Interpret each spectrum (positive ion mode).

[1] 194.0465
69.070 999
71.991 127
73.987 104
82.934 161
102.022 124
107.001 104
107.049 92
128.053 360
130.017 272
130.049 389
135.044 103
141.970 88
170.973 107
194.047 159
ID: Low-mass fragments fit 107.049 C7H7O+. It comes off at 9.2 min.

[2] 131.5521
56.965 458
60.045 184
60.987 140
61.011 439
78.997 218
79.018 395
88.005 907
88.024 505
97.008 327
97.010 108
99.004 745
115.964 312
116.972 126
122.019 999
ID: No annotation. It comes off at 9.2 min.

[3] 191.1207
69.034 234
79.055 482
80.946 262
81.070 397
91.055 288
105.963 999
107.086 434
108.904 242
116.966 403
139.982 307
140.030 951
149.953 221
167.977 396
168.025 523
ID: Tentative composition C8H19N2OS+. This ion alone may not settle the call. Some main peaks are unassigned, so the spectrum may be mixed. It comes off at 9.2 min.

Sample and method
Sample origin: Arabidopsis thaliana
Mass spectrometer: Q Exactive
Preparation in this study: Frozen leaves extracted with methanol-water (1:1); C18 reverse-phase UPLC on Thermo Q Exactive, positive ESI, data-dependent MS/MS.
Time: 6 h after wounding
Setting: ambient light
Treatment: wounding
Extract: methanol-water (1:1)
Genotype: wild type (Col)
Method: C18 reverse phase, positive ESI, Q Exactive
Material: leaves
Dataset: Athaliana WT mutant 0-6h positive mode
